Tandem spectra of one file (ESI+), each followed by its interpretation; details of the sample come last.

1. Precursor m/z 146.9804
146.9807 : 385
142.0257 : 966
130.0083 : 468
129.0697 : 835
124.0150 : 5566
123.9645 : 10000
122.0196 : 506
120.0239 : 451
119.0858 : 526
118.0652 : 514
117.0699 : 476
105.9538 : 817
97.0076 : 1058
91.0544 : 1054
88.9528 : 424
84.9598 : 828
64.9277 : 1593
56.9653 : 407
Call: No formula scored well. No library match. RT 174 s.

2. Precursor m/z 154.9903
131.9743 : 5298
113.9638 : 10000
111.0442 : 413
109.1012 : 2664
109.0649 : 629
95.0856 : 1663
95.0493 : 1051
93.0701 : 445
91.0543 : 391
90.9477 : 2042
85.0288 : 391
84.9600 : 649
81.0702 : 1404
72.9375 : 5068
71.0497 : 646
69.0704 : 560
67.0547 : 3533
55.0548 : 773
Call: Likely iron adduct ion: FeC4H7N2O+. (p = 0.95). RT 175 s.

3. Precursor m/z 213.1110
213.1111 : 10000 (C11H17O4+ (precursor))
195.1336 : 5582
194.1171 : 3277
145.0426 : 8755
129.0481 : 4852
126.0915 : 6994
121.1013 : 3958 (C9H13+)
109.1012 : 3810 (C8H13+)
107.0856 : 2161 (C8H11+)
97.0650 : 5641 (C6H9O+)
95.0855 : 4355 (C7H11+)
93.0701 : 6723 (C7H9+)
91.0544 : 2228 (C7H7+)
88.0758 : 6572
83.0856 : 4603 (C6H11+)
83.0495 : 2229 (C5H7O+)
69.0702 : 3701 (C5H9+)
55.0547 : 2194 (C4H7+)
Call: Best ion formula, uncertain: C11H17O4+. This scan alone may not settle the call. (p = 0.88). RT 178 s.

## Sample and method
Organism or sample type: Homo sapiens
Acquired on: Q Exactive
Sample: material: standard mix of compounds; method: C18 positive ESI, Q Exactive; run type: standard
Data set: Amerindians UrbanizationGradient
